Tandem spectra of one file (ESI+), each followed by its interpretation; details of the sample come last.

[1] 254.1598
Big peaks (over 20%): m/z 87.0440 [C4H7O2+],103.0389 [C4H7O3+],163.0964 [C7H15O4+ (C3H9NO2 lost)],191.0918 [C8H15O5+ (C2H9NO lost)],209.1018 [C8H17O6+ (C2H7N lost)]
Mid-size peaks (5 to 20%): m/z 77.0596 [C3H9O2+],81.0696 [C6H9+],89.0596 [C4H9O2+],106.0498 [C3H8NO3+],149.0234,162.0916,208.0957,236.0913,254.1597 [C10H24NO6+ (precursor)]
ID: Best ion formula, uncertain: C10H24NO6+. A better scan would help confirm this. (p = 0.81). RT = 0.5 min

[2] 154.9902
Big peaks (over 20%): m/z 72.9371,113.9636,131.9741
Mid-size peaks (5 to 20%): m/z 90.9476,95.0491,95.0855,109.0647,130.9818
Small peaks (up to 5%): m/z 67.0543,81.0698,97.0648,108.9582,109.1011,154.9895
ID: Likely inorganic or metal-containing ion. (p = 0.80). RT = 0.6 min

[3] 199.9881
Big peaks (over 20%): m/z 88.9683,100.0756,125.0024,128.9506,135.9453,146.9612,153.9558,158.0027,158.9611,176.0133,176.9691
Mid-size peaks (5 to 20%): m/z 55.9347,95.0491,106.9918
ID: Probably not a sample metabolite as such: iron adduct ion, FeC5H8N2O3+. (p = 0.95). RT = 0.6 min

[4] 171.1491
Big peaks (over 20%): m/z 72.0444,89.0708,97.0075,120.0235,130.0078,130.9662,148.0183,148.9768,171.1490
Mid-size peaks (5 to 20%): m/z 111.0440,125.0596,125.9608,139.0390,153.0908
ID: Composition C9H19N2O+; not identified further. A better scan would help confirm this. Some main peaks are unassigned, so the spectrum may be mixed. RT = 0.6 min

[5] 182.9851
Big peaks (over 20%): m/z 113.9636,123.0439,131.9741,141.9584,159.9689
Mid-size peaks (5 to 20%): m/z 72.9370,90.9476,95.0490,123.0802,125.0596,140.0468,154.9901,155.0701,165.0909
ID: Probably not a sample metabolite as such: iron adduct ion, FeC5H7N2O2+. (p = 0.88). RT = 0.6 min

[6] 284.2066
Big peaks (over 20%): m/z 89.0596 [C4H9O2+],133.0858 [C6H13O3+],239.1487 [C10H23O6+ (C2H7N lost)]
Mid-size peaks (5 to 20%): m/z 103.0389 [C4H7O3+],151.0966 [C6H15O4+],177.1120,195.1225 [C8H19O5+ (C4H11NO lost)],240.1521,242.9946,253.0870,266.1389
Small peaks (up to 5%): m/z 88.0392,103.0752,221.1013
ID: Tentatively 3,6,9,12,15-Pentaoxaheptadecan-1-ol, CCOCCOCCOCCOCCOCCO (C12H26O6, [M+NH4]+). Likely class: Organooxygen compounds. (p = 0.53). RT = 0.6 min.
Candidates for C12H26O6 [M+NH4]+, with the chance of each: 3,6,9,12,15-Pentaoxaheptadecan-1-ol, CCOCCOCCOCCOCCOCCO (0.53); something else (0.47)

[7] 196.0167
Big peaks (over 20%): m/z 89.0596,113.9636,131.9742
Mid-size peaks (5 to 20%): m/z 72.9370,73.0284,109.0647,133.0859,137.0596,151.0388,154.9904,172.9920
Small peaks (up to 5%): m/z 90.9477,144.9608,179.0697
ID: Likely metal adduct ion. (p = 0.68). RT = 0.7 min

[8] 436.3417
Big peaks (over 20%): m/z 149.0232 [C8H5O3+],167.0335 [C8H7O4+]
Mid-size peaks (5 to 20%): m/z 57.0701 [C4H9+],71.0855 [C5H11+]
Small peaks (up to 5%): m/z 71.0600,89.0595,150.0271
ID: Ion C26H46NO4+, likely [M+NH4]+ of C26H42O4; structure open. Likely class: Benzene and substituted derivatives. (p = 0.93). RT = 0.7 min.
Candidates for C26H42O4 [M+NH4]+, with the chance of each: Dinonyl phthalate, CCCCCCCCCOC(=O)c1ccccc1C(=O)OCCCCCCCCC (0.11); Octyl decyl phthalate, CCCCCCCCCCOC(=O)c1ccccc1C(=O)OCCCCCCCC (0.05); 1-O-heptyl 2-O-undecyl benzene-1,2-dicarboxylate, CCCCCCCCCCCOC(=O)c1ccccc1C(=O)OCCCCCCC (0.04); bis(2-ethylheptyl) benzene-1,2-dicarboxylate, CCCCCC(CC)COC(=O)c1ccccc1C(=O)OCC(CC)CCCCC (0.03); something else (0.77)

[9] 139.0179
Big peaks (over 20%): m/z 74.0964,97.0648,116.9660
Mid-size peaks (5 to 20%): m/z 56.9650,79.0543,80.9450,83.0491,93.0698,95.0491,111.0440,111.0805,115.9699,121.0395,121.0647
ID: Formula: undetermined. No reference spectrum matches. RT = 0.7 min

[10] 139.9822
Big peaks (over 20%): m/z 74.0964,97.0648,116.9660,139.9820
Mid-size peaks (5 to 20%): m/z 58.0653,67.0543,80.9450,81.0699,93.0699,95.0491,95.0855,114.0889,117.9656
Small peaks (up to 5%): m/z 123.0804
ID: Formula: undetermined. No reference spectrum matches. RT = 0.7 min

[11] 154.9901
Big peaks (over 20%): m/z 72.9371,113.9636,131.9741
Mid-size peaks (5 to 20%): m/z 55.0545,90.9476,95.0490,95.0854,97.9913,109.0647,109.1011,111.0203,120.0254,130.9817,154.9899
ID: Likely inorganic or metal-containing ion. (p = 0.80). RT = 0.7 min

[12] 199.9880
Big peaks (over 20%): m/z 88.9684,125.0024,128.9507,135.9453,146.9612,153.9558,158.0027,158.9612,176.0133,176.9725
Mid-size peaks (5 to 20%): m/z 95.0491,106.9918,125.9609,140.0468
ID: Probably not a sample metabolite as such: iron adduct ion, FeC5H8N2O3+. (p = 0.95). RT = 0.7 min

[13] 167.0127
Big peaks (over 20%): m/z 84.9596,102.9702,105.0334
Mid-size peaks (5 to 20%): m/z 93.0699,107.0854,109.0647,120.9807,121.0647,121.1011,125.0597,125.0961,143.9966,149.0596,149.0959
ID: Likely inorganic or metal-containing ion. A better scan would help confirm this. (p = 0.78). RT = 0.8 min

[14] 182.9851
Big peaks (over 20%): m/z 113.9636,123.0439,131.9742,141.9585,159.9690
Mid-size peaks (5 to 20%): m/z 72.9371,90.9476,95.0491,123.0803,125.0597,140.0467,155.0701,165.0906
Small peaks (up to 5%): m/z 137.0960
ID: Probably not a sample metabolite as such: iron adduct ion, FeC5H7N2O2+. (p = 0.88). RT = 0.8 min

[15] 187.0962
Big peaks (over 20%): m/z 67.0543 [C5H7+],81.0698 [C6H9+],95.0854 [C7H11+ (C2H4O4 lost)],99.0804 [C6H11O+ (C3H4O3 lost)],101.0597 [C5H9O2+ (C4H6O2 lost)],109.0647 [C7H9O+ (C2H6O3 lost)],123.0803 [C8H11O+ (CH2O2 + H2O lost)],127.0752 [C7H11O2+ (C2H4O2 lost)],129.0544 [C6H9O3+ (C3H6O lost)],141.0908 [C8H13O2+ (CH2O2 lost)],146.0600,151.0752 [C9H11O2+ (2 H2O lost)],169.0856 [C9H13O3+ (H2O lost)],187.0950 [C9H15O4+ (precursor)]
ID: Ion C9H15O4+, likely [M+H]+ of C9H14O4; structure open. (p = 0.84). RT = 0.8 min

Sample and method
Source given for the study: built environment
Mass spectrometer: Q Exactive
Run details: material: leather surface swab; method: C18 positive ESI Q Exactive Plus; extract: 50% ethanol; setting: research building; surface location: couch_Rarmrest
Project: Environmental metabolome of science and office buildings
Keywords: built environment
Accession: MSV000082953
